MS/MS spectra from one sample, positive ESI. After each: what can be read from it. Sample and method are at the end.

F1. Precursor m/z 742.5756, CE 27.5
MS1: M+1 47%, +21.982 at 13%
86.0971, 6 [C5H12N+]
184.0738, 100 [C5H15NO4P+]
Assignment: Likely the lipid PC O-34:3 (C42H80NO7P, [M+H]+). Estimated probability 0.86. Observed at 10.9 min.

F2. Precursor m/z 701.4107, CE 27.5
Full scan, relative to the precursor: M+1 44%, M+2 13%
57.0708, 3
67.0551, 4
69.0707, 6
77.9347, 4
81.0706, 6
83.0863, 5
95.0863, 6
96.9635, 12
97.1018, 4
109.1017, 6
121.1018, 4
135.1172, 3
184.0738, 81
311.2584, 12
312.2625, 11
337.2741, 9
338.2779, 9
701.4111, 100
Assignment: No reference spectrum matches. Formula: undetermined. Low-mass fragments fit 121.1018 C9H13+, 109.1017 C8H13+, 97.1018 C7H13+, 95.0863 C7H11+, 83.0863 C6H11+, 81.0706 C6H9+. Observed at 10.9 min.

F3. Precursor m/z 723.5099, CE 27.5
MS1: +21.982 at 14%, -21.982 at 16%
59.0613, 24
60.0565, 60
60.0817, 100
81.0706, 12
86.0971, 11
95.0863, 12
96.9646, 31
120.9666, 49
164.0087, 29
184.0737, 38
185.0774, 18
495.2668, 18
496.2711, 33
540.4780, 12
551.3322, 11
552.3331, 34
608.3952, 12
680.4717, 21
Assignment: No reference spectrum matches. Formula: undetermined. Low-mass fragments fit 95.0863 C7H11+, 86.0971 C5H12N+, 81.0706 C6H9+. Observed at 10.9 min.

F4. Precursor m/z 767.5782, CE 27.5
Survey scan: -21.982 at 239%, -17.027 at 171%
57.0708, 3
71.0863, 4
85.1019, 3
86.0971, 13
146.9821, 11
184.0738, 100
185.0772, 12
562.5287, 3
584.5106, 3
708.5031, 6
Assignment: Ion formula C44H81NO7P+; adduct and structure open. Class: Glycerophospholipids. What was isolated is the M+1 isotope of that ion. Estimated probability 0.98. Observed at 10.9 min.

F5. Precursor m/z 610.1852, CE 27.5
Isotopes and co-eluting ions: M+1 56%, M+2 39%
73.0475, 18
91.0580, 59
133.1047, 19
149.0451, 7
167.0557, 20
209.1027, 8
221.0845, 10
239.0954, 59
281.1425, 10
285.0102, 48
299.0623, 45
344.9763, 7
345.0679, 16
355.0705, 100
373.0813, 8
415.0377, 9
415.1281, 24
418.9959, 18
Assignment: Likely siloxane background ion. Estimated probability 0.95. Observed at 11.0 min.

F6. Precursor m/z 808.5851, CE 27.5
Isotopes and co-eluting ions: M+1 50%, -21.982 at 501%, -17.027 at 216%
69.0707, 2
71.0737, 3
81.0706, 4
83.0862, 3
86.0971, 35 [C5H12N+]
95.0862, 4 [C7H11+]
97.1018, 2
109.1017, 3
146.9821, 83 [C2H5NaO4P+]
162.9561, 3
184.0738, 100
207.0397, 4 [C5H13NaO5P+]
265.2532, 3
467.2543, 4 [C23H41NaO6P+]
603.5356, 18
625.5176, 36
749.5107, 6 [C41H75NaO8P+]
808.5856, 2 [precursor]
Assignment: Best ion formula, uncertain: C44H84NNaO8P+. Class: Glycerophospholipids. A better scan would help confirm this. Estimated probability 0.75. Observed at 11.0 min.

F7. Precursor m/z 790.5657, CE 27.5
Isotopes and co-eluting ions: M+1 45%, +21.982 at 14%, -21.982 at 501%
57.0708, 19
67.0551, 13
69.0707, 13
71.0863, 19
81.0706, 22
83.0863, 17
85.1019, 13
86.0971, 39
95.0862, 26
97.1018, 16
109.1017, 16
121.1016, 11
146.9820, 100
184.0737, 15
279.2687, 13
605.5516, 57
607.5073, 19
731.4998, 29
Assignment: A weak lead: PC O-36:5, C44H80NO7P, [M+Na]+. What was isolated is the M+2 isotope of that ion. Estimated probability 0.60. Observed at 11.0 min.

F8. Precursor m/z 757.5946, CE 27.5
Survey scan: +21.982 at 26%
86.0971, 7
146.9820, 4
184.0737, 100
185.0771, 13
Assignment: Best ion formula, uncertain: C43H83NO7P+. Observed at 11.0 min.

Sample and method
Organism or sample type: Homo sapiens
Instrument: Thermo Q Exactive Orbitrap
Study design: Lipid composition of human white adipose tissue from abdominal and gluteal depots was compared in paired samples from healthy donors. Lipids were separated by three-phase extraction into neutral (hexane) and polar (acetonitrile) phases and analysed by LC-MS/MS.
Material: adipose tissue
Extract: acetonitrile phase (polar lipids)
Clinical group: healthy
This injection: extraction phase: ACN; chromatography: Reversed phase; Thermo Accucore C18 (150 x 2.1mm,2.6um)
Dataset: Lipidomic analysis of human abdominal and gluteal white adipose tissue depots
